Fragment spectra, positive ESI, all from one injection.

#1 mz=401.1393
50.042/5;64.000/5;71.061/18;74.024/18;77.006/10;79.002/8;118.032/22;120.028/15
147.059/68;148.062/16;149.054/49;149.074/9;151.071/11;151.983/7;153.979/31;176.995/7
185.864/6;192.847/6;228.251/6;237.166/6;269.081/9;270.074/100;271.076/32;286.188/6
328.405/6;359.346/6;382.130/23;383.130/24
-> Small ions: 74.024 C2H4NO2+, 71.061 C3H7N2+. Formula: undetermined. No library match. Elutes at 151 s.

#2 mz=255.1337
57.070/4 = C4H9+;57.942/4;60.928/4;82.065/6 = C5H8N+;84.081/27 = C5H10N+;94.065/13 = C6H8N+;96.081/8 = C6H10N+;100.022/5
120.081/5 = C8H10N+;132.081/5 = C9H10N+;133.088/7;146.096/6 = C10H12N+;148.112/100 = C10H14N+;158.096/12 = C11H12N+ (loss of CH7NO4);163.122/6 = C10H15N2+ (loss of C2H4O4);175.123/87 = C11H15N2+ (loss of CH4O4)
187.007/4;237.123/10 = C12H17N2O3+ (loss of H2O)
-> [M+H]+ of C12H18N2O4; best candidate, uncertain: pyrraline, NC(CCCCn1c(C=O)ccc1CO)C(=O)O. Likely class: Carboxylic acids and derivatives. (p = 0.70). Elutes at 164 s.
Possible structures for C12H18N2O4 [M+H]+ (probability): pyrraline, NC(CCCCn1c(C=O)ccc1CO)C(=O)O: 0.70; NC(CCCCc1cc(CO)[nH]c1C=O)C(=O)O: 0.04; not listed: 0.26

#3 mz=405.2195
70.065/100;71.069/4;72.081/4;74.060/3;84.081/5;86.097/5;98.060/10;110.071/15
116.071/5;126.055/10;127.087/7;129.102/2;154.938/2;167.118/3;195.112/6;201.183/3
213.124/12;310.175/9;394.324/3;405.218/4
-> Small ions: 127.087 C6H11N2O+, 126.055 C6H8NO2+, 110.071 C5H8N3+, 98.060 C5H8NO+, 84.081 C5H10N+, 70.065 C4H8N+. Formula: undetermined. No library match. Elutes at 190 s.

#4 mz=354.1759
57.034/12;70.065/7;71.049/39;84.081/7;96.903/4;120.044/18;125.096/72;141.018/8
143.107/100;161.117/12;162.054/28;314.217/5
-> Tentative formulas, best first: C14H28NO9+ (92% of fragment height). Assuming C14H28NO9+: assigned ions: 162.054 C9H8NO2+, 161.117 C8H17O3+, 143.107 C8H15O2+, 141.018 C6H5O4+, 125.096 C8H13O+, 71.049 C4H7O+, 57.034 C3H5O+. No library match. Elutes at 198 s.

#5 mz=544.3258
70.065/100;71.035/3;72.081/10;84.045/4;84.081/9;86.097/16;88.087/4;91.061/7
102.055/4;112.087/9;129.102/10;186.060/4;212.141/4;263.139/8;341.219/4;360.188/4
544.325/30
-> Small ions: 129.102 C6H13N2O+, 86.097 C5H12N+, 84.081 C5H10N+, 72.081 C4H10N+, 70.065 C4H8N+. Formula: undetermined. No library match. Elutes at 218 s.

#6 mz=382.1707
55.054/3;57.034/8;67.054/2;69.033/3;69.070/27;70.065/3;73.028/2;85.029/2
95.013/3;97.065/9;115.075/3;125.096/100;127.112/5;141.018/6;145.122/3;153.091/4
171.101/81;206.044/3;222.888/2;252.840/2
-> Tentative formulas, best first: C15H28NO10+ (95% of fragment height). The first would be C15H24O10 as [M+NH4]+. Assuming C15H28NO10+: fragments: 171.101 C9H15O3+, 141.018 C6H5O4+, 127.112 C8H15O+, 125.096 C8H13O+, 97.065 C6H9O+, 69.070 C5H9+, 57.034 C3H5O+. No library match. Elutes at 220 s.

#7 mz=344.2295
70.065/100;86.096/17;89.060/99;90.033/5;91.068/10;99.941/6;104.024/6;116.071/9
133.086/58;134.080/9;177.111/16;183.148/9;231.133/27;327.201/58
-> Small ions: 133.086 C6H13O3+, 116.071 C5H10NO2+, 90.033 C6H4N+, 89.060 C4H9O2+, 86.096 C5H12N+, 70.065 C4H8N+. Formula: undetermined. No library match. Elutes at 223 s.

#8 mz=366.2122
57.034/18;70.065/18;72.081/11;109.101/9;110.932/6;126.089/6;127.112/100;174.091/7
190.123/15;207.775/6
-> Tentative formulas, best first: C16H32NO8+ (81% of fragment height). Assuming C16H32NO8+: main product ions: 190.123 C12H16NO+, 174.091 C11H12NO+, 127.112 C8H15O+, 109.101 C8H13+, 57.034 C3H5O+. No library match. Elutes at 230 s.

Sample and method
Source: Mus musculus
Instrument: Q Exactive
Extract: 70% methanol
Genotype: Baat knockout
Material: kidney
Dataset: BAAT knockout mouse metabolome
Accession: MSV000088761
